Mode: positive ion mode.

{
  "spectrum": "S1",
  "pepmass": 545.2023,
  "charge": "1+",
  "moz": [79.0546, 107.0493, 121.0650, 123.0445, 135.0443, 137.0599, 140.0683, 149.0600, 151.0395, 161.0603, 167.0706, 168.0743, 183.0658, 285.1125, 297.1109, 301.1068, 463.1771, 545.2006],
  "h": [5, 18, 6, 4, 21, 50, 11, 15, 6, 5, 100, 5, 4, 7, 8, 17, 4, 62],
  "label": ["C6H7+", "C7H7O+", "C8H9O+", "", "C8H7O2+", "C8H9O2+", "", "C9H9O2+", "C8H7O3+", "C10H9O2+", "C9H11O3+", "", "", "C17H17O4+", "C18H17O4+", "C17H17O5+", "C27H27O7+ loss of CH6O4", "precursor"]
}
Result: C28H33O11+; most likely C28H32O11 as [M+H]+. No structure assigned. Confidence 0.76. Observed at 2.7 min.

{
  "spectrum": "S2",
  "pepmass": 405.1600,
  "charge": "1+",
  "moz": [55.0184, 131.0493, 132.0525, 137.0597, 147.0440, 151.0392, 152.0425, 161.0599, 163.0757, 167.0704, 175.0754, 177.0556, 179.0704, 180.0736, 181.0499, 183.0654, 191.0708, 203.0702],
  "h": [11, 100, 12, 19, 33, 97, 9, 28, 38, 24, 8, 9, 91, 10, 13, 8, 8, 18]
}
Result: Small ions: 55.0184 C3H3O+. Observed at 2.7 min.

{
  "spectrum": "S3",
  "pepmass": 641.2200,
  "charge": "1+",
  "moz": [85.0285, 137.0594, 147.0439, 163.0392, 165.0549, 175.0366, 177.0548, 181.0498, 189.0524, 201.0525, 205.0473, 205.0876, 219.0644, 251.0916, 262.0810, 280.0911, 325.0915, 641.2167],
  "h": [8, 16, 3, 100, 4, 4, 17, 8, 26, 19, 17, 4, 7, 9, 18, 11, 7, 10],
  "label": ["C4H5O2+", "C8H9O2+", "", "C9H7O3+", "", "", "C10H9O3+", "C9H9O4+", "C9H10NaO3+", "C10H10NaO3+", "C9H10NaO4+", "", "C12H11O4+", "C13H15O5+", "C12H15NaO5+•", "C12H17NaO6+•", "", "precursor"]
}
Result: C31H38NaO13+; most likely C31H38O13 as [M+Na]+. No structure assigned. A better scan would help confirm this. Confidence 0.89. Observed at 2.7 min.

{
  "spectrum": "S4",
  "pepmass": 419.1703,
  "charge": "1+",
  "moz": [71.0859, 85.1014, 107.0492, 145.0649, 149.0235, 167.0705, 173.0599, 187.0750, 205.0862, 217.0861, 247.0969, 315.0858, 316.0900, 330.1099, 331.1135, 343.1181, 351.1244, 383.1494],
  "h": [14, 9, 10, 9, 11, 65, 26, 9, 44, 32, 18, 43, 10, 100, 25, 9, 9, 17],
  "label": ["C5H11+", "C6H13+", "C7H7O+", "C10H9O+", "C8H5O3+", "C9H11O3+", "C11H9O2+", "C12H11O2+", "C12H13O3+", "C13H13O3+", "C14H15O4+", "C17H15O6+", "", "C18H18O6+•", "", "C19H19O6+ loss of C3H8O2", "C21H19O5+ loss of CH8O3", "C22H23O6+ loss of 2 H2O"]
}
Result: Likely syringaresinol, COc1cc(C2OCC3C(c4cc(OC)c(O)c(OC)c4)OCC23)cc(OC)c1O or a close isomer (C22H26O8, [M+H]+). Confidence 0.79. Observed at 2.7 min.
Candidates for C22H26O8 [M+H]+, with the chance of each: syringaresinol, COc1cc(C2OCC3C(c4cc(OC)c(O)c(OC)c4)OCC23)cc(OC)c1O 0.33; something else 0.67

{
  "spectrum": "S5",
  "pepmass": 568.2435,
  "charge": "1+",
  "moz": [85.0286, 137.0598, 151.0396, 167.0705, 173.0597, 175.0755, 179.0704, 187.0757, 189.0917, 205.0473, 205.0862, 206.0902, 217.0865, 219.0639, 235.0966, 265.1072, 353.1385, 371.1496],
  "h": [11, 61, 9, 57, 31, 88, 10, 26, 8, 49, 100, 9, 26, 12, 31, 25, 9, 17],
  "label": ["C4H5O2+", "C8H9O2+", "C8H7O3+", "C9H11O3+", "C11H9O2+", "C11H11O2+", "C10H11O3+", "C12H11O2+", "C12H13O2+", "", "C12H13O3+", "", "C13H13O3+", "", "C13H15O4+", "C14H17O5+", "", "C21H23O6+"]
}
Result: [M+NH4]+ of C27H34O12; a weak lead is Isoeucommin A, COc1cc(C2OCC3C(c4cc(OC)c(O)c(OC)c4)OCC23)ccc1OC1OC(CO)C(O)C(O)C1O or something close to it. Class: Lignan glycosides. Confidence 0.52. Observed at 2.7 min.
Candidates for C27H34O12 [M+NH4]+, with the chance of each: Isoeucommin A, COc1cc(C2OCC3C(c4cc(OC)c(O)c(OC)c4)OCC23)ccc1OC1OC(CO)C(O)C(O)C1O 0.26; Eucommin A, COc1cc(C2OCC3C(c4cc(OC)c(OC5OC(CO)C(O)C(O)C5O)c(OC)c4)OCC23)ccc1O 0.11; something else 0.63

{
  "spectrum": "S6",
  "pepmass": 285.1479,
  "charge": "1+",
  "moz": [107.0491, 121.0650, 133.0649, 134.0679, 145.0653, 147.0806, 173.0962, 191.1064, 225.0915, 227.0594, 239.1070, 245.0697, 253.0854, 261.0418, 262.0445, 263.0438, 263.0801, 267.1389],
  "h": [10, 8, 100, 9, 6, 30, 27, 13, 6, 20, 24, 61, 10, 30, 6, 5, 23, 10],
  "label": ["C7H7O+", "C8H9O+", "C9H9O+", "", "C10H9O+", "C10H11O+", "C12H13O+", "C12H15O2+ loss of C6H6O", "C15H13O2+ loss of C3H8O", "", "C16H15O2+ loss of C2H6O", "", "", "", "", "", "", "C18H19O2+ loss of H2O"]
}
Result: C18H21O3+; most likely C18H20O3 as [M+H]+. No structure assigned. Confidence 0.82. Observed at 2.7 min.
Candidates for C18H20O3 [M+H]+, with the chance of each: CC1c2cc(CCCO)ccc2OC1c1ccc(O)cc1 0.16; CC(O)Cc1ccc2c(c1)C(C)C(c1ccc(O)cc1)O2 0.10; something else 0.74

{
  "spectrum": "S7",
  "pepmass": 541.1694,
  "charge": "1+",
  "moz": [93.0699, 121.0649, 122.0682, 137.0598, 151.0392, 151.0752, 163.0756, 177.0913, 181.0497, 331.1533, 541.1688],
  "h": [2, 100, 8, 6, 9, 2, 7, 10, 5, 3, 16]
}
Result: Tentative formulas, best first: C23H29N2O13+ 0.09. Observed at 2.7 min.

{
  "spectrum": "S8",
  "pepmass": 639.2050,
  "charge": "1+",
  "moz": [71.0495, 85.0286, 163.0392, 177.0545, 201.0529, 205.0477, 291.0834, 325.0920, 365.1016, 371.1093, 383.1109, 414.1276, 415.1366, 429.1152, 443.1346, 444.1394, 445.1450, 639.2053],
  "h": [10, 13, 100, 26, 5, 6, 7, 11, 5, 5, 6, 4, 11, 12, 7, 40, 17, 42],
  "label": ["C4H7O+", "C4H5O2+", "C9H7O3+", "C10H9O3+", "C10H10NaO3+", "C9H10NaO4+", "C13H16NaO6+", "C15H17O8+", "", "C18H20NaO7+", "", "", "", "C20H22NaO9+", "C23H23O9+", "", "", "precursor"]
}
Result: C31H36NaO13+; most likely C31H36O13 as [M+Na]+. No structure assigned. Confidence 0.72. Observed at 2.8 min.

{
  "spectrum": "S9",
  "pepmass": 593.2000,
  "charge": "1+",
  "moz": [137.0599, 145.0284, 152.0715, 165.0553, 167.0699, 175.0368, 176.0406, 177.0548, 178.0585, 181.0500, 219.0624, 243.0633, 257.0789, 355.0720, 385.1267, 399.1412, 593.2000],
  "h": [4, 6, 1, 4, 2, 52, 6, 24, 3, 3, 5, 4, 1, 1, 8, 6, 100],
  "label": ["C8H9O2+", "C9H5O2+", "", "C9H9O3+", "C9H11O3+", "C8H8NaO3+", "", "C10H9O3+", "", "C9H9O4+", "C10H12NaO4+", "C12H12NaO4+", "", "", "", "C20H24NaO7+", "precursor"]
}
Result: C30H34NaO11+; most likely C30H34O11 as [M+Na]+. No structure assigned. A better scan would help confirm this. Confidence 0.77. Observed at 2.8 min.

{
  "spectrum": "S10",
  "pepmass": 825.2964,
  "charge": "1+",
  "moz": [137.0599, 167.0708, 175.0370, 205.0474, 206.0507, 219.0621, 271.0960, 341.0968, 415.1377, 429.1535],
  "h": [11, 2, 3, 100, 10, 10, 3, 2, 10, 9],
  "label": ["C8H9O2+", "", "", "C9H10NaO4+", "", "C10H12NaO4+", "", "", "", ""]
}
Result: Best ion formula, uncertain: C40H50NaO17+. Confidence 0.51. Observed at 2.8 min.

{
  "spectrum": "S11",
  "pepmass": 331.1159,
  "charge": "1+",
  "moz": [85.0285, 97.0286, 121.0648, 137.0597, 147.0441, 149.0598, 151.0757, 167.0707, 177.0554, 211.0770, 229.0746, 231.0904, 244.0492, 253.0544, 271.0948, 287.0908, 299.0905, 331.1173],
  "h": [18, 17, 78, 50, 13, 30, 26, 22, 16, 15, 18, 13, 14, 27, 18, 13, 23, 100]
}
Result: Neutral losses: CH4O to 299.0905, C2H4O2 to 271.0948. Small ions: 85.0285 C4H5O2+. Observed at 2.8 min.

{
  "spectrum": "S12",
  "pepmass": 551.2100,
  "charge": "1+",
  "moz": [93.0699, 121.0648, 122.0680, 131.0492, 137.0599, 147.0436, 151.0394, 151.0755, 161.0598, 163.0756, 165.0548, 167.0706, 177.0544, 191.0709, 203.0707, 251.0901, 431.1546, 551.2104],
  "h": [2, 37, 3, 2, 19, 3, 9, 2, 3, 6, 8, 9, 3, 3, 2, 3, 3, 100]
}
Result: Tentative formulas, best first: C27H35O12+ 0.18. Observed at 2.9 min.

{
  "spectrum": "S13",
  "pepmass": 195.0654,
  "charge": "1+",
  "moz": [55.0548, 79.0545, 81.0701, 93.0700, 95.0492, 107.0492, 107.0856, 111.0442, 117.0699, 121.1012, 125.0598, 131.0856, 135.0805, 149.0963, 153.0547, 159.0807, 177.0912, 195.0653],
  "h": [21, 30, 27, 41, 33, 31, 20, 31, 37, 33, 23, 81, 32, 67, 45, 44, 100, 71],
  "label": ["C4H7+", "C6H7+", "C6H9+", "C7H9+", "C6H7O+", "C7H7O+ loss of C3H4O3", "C8H11+ loss of C2O4", "C6H7O2+ loss of C4H4O2", "C9H9+ loss of CH2O4", "", "C7H9O2+ loss of C3H2O2", "", "", "", "C8H9O3+ loss of C2H2O", "", "", "precursor"]
}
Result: C10H11O4+; most likely C10H10O4 as [M+H]+. No structure assigned. A better scan would help confirm this. Confidence 0.74. Observed at 2.9 min.

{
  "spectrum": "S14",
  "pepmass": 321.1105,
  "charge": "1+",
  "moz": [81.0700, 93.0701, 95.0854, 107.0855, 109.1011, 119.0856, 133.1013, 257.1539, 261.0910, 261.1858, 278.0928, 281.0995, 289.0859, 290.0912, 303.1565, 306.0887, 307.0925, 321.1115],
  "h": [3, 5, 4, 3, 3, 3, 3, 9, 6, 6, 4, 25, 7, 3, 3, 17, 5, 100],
  "label": ["C6H9+", "C7H9+", "C7H11+", "C8H11+", "C8H13+", "C9H11+", "", "", "C11H13N6S+ loss of C2H4O2", "", "", "", "C12H13N6OS+ loss of CH4O", "", "", "C12H14N6O2S+•", "", "precursor"]
}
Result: C13H17N6O2S+; most likely C13H16N6O2S as [M+H]+. No structure assigned. A better scan would help confirm this. Confidence 0.74. Observed at 2.9 min.
Candidates for C13H16N6O2S [M+H]+, with the chance of each: Cc1cc(C)nc(NC(N)=NS(=O)(=O)c2ccc(N)cc2)n1 (in silico) 0.16; something else 0.84

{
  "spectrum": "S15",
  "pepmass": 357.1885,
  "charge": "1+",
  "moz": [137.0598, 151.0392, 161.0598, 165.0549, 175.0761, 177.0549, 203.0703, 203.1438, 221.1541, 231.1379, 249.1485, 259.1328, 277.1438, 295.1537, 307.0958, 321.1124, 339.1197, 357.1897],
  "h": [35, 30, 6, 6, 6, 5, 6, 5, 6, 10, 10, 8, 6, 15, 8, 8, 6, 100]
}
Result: Tentative formulas, best first: C16H30NaO7+ 0.10; C18H29O7+ 0.09. Observed at 2.9 min.

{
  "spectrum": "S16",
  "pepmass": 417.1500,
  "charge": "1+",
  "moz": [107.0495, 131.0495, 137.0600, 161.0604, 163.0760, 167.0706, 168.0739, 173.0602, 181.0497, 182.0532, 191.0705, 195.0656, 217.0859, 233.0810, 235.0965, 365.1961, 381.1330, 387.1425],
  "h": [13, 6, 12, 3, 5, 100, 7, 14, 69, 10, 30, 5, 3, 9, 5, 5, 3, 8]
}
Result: Tentative formulas, best first: C17H25N2O10+ 0.39. Observed at 3.0 min.

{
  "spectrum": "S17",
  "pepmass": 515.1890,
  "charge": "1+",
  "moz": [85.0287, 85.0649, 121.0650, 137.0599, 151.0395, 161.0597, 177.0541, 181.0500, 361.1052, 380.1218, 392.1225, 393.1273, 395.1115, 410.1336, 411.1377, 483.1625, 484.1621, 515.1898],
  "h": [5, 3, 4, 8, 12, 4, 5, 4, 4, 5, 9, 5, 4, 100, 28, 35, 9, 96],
  "label": ["C4H5O2+", "", "C8H9O+", "C8H9O2+", "C8H7O3+", "", "C10H9O3+", "", "", "", "", "", "", "C21H23NaO7+•", "", "C24H28NaO9+ loss of CH4O", "", "precursor"]
}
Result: Best ion formula, uncertain: C25H32NaO10+. Confidence 0.57. Observed at 3.0 min.

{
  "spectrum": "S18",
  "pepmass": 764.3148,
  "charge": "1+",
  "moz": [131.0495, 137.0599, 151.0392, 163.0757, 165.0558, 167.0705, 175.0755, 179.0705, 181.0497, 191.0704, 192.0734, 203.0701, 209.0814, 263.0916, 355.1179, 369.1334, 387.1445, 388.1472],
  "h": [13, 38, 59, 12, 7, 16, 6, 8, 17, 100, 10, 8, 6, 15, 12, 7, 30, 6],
  "label": ["C9H7O+", "C8H9O2+", "C8H7O3+", "C10H11O2+", "C9H9O3+", "C9H11O3+", "C11H11O2+", "C10H11O3+", "C9H9O4+", "C11H11O3+", "", "C12H11O3+", "C11H13O4+", "C14H15O5+", "C20H19O6+", "C21H21O6+", "C21H23O7+", ""]
}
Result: [M+NH4]+ of C37H46O16; a weak lead is COc1cc(C2OC(c3cc(OC)c(OC(CO)C(O)c4ccc(OC5OC(CO)C(O)C(O)C5O)c(OC)c4)c(OC)c3)C3COCC23)ccc1O or something close to it. Class: Lignan glycosides. Confidence 0.52. Observed at 3.0 min.

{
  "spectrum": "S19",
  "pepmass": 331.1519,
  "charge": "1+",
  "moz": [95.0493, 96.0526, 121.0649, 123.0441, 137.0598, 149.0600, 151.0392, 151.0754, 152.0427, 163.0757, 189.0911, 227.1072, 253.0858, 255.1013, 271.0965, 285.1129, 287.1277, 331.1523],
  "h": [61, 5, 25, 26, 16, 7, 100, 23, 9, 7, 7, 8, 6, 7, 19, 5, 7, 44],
  "label": ["C6H7O+", "", "C8H9O+", "C7H7O2+", "C8H9O2+", "C9H9O2+", "C8H7O3+", "C9H11O2+", "", "C10H11O2+", "C12H13O2+", "C15H15O2+", "C16H13O3+ loss of C3H10O2", "C16H15O3+ loss of C3H8O2", "C16H15O4+ loss of C3H8O", "C17H17O4+ loss of C2H6O", "C17H19O4+ loss of C2H4O", "precursor"]
}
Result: C19H23O5+; most likely C19H22O5 as [M+H]+. No structure assigned. Confidence 0.72. Observed at 3.0 min.

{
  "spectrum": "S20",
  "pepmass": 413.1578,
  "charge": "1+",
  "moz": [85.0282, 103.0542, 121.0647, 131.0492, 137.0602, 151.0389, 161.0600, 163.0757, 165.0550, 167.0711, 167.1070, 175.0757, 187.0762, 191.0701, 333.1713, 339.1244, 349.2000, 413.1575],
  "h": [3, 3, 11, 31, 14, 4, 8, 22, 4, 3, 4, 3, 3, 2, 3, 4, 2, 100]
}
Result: Small ions: 103.0542 C8H7+, 85.0282 C4H5O2+. Tentative formulas, best first: C23H25O7+ 0.45. Observed at 3.0 min.

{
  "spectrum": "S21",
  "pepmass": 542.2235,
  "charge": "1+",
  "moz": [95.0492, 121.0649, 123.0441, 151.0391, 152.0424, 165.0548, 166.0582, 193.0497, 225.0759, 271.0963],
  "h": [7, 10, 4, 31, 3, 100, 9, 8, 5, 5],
  "label": ["C6H7O+", "C8H9O+", "C7H7O2+", "C8H7O3+", "", "C9H9O3+", "", "C10H9O4+", "C11H13O5+", "C16H15O4+"]
}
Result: [M+NH4]+ of C25H32O12; a weak lead is Ligstroside, CC=C1C(OC2OC(CO)C(O)C(O)C2O)OC=C(C(=O)OC)C1CC(=O)OCCc1ccc(O)cc1 or something close to it. Class: Prenol lipids. Confidence 0.52. Observed at 3.0 min.
Candidates for C25H32O12 [M+NH4]+, with the chance of each: Ligstroside, CC=C1C(OC2OC(CO)C(O)C(O)C2O)OC=C(C(=O)OC)C1CC(=O)OCCc1ccc(O)cc1 0.24; CC=C1C(OC2OC(CO)C(O)C(O)C2O)OC=C(C(=O)OC)C1CC(=O)Oc1ccc(CCO)cc1 0.09; something else 0.67

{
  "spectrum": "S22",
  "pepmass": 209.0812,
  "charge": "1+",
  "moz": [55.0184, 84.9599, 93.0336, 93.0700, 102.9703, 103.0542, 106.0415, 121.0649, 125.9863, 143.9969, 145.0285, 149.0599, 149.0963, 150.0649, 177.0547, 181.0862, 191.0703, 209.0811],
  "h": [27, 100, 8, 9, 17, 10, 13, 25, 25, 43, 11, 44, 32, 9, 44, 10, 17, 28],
  "label": ["C3H3O+", "", "C6H5O+", "C7H9+", "", "C8H7+", "C7H6O+•", "C8H9O+ loss of C3H4O3", "", "", "C9H5O2+ loss of C2H8O2", "C9H9O2+ loss of C2H4O2", "", "", "C10H9O3+ loss of CH4O", "C10H13O3+ loss of CO", "C11H11O3+ loss of H2O", "precursor"]
}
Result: C11H13O4+; most likely C11H12O4 as [M+H]+. No structure assigned. A better scan would help confirm this. Confidence 0.79. Observed at 3.1 min.
Candidates for C11H12O4 [M+H]+, with the chance of each: Sinapaldehyde, COc1cc(C=CC=O)cc(OC)c1O 0.15; something else 0.85

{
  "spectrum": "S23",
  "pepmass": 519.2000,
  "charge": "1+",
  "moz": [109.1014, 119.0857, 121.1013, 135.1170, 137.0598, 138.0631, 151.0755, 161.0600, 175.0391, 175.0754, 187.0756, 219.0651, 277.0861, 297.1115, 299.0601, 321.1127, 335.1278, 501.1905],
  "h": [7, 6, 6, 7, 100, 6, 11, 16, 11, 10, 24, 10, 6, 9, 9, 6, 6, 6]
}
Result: Small ions: 135.1170 C10H15+, 121.1013 C9H13+, 119.0857 C9H11+, 109.1014 C8H13+. Tentative formulas, best first: C22H35N2O10S+ 0.10. Observed at 3.1 min.

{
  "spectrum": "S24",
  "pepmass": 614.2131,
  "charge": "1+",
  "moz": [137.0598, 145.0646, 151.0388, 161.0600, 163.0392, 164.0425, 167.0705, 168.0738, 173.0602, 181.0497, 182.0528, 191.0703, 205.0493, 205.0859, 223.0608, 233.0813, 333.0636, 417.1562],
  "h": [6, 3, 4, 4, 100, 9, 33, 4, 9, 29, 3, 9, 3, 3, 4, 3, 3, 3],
  "label": ["C8H9O2+", "", "C8H7O3+", "", "C9H7O3+", "", "C9H11O3+", "", "C11H9O2+", "C9H9O4+", "", "C11H11O3+", "", "", "C11H11O5+", "", "", ""]
}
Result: C27H36NO15+; most likely C27H32O15 as [M+NH4]+. No structure assigned. Confidence 0.78. Observed at 3.1 min.

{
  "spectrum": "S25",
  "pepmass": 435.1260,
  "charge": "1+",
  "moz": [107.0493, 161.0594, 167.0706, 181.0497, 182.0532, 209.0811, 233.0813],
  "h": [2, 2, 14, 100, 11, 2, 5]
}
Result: Tentative formulas, best first: C16H23N2O12+ 0.09. Observed at 3.1 min.

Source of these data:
MS platform: Q Exactive
Sample: material: bedding; run type: medium control
Dataset: ONR RatStudy
Keywords: Sleep Deprivation
MassIVE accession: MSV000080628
